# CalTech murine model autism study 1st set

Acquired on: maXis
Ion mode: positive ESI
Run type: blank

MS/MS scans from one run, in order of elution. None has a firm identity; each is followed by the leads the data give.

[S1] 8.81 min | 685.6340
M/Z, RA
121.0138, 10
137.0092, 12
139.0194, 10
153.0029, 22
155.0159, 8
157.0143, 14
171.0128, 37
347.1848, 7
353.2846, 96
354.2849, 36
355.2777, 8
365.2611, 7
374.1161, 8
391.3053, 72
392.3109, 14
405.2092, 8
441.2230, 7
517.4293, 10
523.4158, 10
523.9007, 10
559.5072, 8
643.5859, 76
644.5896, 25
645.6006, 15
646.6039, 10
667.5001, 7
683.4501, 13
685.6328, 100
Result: Tentative formulas, best first: C42H85O6+ (50% of fragment height). Neutral losses: C3H6 to 643.5859.

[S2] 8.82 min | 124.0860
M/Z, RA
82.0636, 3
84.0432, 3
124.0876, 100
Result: Ion C6H10N3+, likely [M+H]+ of C6H9N3; structure open.
Fragment ions: 82.0636: C5H8N+ (CH2N2 lost) | 124.0876: C6H10N3+ precursor
Chance of each structure for C6H9N3 [M+H]+: 2-amino-4,6-dimethylpyrimidine, Cc1cc(C)nc(N)n1, p=0.30 | benzene-1,3,5-triamine, Nc1cc(N)cc(N)c1, p=0.05 | other, p=0.65

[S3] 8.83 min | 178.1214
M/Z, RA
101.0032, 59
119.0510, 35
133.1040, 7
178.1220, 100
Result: Best ion formula, uncertain: C11H16NO+. This scan alone may not settle the call.

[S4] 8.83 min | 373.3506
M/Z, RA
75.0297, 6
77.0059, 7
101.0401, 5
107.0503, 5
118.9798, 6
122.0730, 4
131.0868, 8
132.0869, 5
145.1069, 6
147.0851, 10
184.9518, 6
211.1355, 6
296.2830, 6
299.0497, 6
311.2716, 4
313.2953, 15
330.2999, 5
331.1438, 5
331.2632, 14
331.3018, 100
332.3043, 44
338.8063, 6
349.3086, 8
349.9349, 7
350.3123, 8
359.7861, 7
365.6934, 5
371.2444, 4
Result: Neutral losses: C3H6 to 331.3018. By mass alone: 145.1069 C5H13N4O+.

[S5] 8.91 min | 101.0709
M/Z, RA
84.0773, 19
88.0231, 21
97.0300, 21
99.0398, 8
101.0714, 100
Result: Best ion formula, uncertain: C4H9N2O+.

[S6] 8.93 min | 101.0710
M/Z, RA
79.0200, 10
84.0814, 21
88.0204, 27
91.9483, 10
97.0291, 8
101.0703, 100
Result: Best ion formula, uncertain: C4H9N2O+.

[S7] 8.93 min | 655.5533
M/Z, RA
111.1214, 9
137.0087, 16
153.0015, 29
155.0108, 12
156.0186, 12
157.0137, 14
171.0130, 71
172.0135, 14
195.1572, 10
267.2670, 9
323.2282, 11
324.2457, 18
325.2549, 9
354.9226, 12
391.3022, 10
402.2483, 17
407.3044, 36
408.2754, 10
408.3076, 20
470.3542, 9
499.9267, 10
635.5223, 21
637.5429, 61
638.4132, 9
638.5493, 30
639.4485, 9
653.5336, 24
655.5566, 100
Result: Neutral losses: H2O to 637.5429.

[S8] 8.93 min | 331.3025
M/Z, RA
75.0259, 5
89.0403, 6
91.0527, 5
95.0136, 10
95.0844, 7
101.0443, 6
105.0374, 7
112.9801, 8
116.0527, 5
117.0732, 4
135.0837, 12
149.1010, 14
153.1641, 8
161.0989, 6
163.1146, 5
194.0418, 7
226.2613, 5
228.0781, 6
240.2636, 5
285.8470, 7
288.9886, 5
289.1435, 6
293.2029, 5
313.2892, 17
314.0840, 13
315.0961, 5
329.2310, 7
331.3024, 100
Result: By mass alone: 95.0136 C5H3O2+.

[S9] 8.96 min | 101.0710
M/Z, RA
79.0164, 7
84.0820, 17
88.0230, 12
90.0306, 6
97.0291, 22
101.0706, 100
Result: Best ion formula, uncertain: C4H9N2O+.

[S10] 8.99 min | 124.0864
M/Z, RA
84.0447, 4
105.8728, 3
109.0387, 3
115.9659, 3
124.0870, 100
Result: Best ion formula, uncertain: C6H10N3+. This scan alone may not settle the call.

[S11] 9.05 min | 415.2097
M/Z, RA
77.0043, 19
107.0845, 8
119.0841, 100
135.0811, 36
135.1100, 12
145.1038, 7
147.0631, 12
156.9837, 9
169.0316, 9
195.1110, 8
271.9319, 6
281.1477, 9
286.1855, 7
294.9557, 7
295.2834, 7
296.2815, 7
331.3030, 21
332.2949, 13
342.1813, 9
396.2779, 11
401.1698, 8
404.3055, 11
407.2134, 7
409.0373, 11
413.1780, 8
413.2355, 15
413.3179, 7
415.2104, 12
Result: Ion C24H31O6+, likely [M+H]+ of C24H30O6; structure open. This scan alone may not settle the call.
Fragment ions: 107.0845: C8H11+ | 119.0841: C9H11+ | 135.0811: C9H11O+ | 415.2104: C24H31O6+ precursor
Chance of each structure: Dimethyldibenzylidene sorbitol, Cc1ccc(C2OC3COC(c4ccc(C)c(C)c4)OC3C(C(O)CO)O2)cc1C as [M+H]+, p=0.15 | CCc1ccc(C2OC3COC(c4ccc(CC)cc4)OC3C(C(O)CO)O2)cc1 as [M+H]+, p=0.08 | Schizandrin, COc1cc2c(c(OC)c1OC)-c1c(cc(OC)c(OC)c1OC)CC(C)(O)C(C)C2 as [M+H-H2O]+, p=0.06 | Cc1ccc(C2OC3COC(c4ccc(C)cc4C)OC3C(C(O)CO)O2)c(C)c1 as [M+H]+, p=0.03 | other, p=0.68

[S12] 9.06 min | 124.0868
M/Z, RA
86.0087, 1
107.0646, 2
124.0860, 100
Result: Best ion formula, uncertain: C6H10N3+. This scan alone may not settle the call.

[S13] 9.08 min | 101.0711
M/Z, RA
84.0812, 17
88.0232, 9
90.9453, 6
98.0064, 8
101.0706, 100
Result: Best ion formula, uncertain: C4H9N2O+. This scan alone may not settle the call.

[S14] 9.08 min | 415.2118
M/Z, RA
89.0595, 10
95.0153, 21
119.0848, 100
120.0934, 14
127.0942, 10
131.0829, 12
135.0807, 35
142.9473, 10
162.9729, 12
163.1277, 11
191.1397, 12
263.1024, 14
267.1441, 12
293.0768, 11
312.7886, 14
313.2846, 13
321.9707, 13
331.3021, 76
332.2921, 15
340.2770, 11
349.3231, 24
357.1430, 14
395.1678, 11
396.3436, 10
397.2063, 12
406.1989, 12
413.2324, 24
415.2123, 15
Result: [M+H]+ of C24H30O6; a weak lead is Dimethyldibenzylidene sorbitol, Cc1ccc(C2OC3COC(c4ccc(C)c(C)c4)OC3C(C(O)CO)O2)cc1C or something close to it. Much of the strong signal is not assigned to this ion.

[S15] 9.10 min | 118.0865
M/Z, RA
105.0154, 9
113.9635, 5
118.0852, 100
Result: Best ion formula, uncertain: C5H12NO2+. This scan alone may not settle the call.

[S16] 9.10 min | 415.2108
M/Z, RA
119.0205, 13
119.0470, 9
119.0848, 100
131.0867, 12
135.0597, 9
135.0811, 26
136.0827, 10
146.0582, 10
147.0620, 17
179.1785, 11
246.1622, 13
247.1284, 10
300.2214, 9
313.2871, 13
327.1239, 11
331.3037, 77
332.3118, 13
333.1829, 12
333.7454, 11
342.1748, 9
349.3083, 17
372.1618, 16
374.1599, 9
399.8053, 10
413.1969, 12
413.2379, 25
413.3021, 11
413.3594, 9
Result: Ion C24H31O6+, likely [M+H]+ of C24H30O6; structure open. Much of the strong signal is not assigned to this ion.

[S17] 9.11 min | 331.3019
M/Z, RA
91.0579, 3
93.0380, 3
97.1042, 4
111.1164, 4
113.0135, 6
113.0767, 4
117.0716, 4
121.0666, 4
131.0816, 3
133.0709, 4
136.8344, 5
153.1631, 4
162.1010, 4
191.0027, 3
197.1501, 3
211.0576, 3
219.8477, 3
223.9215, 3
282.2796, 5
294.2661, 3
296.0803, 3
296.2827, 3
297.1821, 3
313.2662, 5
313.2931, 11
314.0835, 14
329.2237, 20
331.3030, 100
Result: By mass alone: 111.1164 C8H15+.

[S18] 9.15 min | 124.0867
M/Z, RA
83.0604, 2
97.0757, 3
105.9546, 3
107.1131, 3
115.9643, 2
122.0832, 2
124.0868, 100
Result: Ion formula C6H10N3+; adduct and structure open.

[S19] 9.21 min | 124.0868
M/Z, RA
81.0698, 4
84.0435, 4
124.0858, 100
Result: Best ion formula, uncertain: C6H10N3+. This scan alone may not settle the call.
